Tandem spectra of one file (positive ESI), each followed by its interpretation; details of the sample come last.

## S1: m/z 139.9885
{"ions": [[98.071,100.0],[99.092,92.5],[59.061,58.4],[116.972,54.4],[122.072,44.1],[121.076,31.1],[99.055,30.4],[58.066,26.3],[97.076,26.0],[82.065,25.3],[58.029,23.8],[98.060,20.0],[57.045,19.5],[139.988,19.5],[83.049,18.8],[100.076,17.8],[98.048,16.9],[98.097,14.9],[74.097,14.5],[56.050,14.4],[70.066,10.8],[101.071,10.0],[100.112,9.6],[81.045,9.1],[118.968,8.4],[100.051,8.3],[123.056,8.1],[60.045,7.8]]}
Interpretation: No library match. No confident formula. Retention 7.3 min.

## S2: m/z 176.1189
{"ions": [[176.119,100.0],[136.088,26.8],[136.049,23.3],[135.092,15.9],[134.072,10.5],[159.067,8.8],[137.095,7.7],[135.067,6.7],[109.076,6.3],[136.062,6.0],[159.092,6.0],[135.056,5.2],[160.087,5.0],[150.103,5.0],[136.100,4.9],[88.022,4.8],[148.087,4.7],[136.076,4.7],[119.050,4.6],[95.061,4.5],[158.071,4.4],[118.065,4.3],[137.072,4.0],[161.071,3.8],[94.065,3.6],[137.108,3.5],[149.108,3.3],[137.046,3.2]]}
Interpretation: Main product ions: 160.087 C9H10N3+, 159.092 C10H11N2+, 136.088 C7H10N3+, 135.092 C8H11N2+, 134.072 C7H8N3+, 109.076 C6H9N2+. Best ion formula, uncertain: C10H14N3+. Confidence 0.53. Retention 7.3 min.

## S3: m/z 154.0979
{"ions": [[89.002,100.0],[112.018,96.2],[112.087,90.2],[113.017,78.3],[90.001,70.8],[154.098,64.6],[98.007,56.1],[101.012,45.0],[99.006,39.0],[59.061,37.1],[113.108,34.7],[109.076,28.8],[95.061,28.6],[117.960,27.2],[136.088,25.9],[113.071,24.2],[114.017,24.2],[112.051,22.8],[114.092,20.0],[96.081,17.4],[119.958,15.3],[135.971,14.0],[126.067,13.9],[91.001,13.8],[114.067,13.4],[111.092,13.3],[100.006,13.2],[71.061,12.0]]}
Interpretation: Assigned ions: 136.088 C7H10N3+, 113.071 C5H9N2O+, 112.087 C5H10N3+, 109.076 C6H9N2+, 95.061 C5H7N2+, 59.061 C2H7N2+. Ion formula C7H12N3O+; adduct and structure open. Some main peaks are unassigned, so the spectrum may be mixed. Retention 7.3 min.

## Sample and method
Source: Mus musculus
Mass spectrometer: Q Exactive
Study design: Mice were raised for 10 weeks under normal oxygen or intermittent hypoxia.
Material: aorta
Title: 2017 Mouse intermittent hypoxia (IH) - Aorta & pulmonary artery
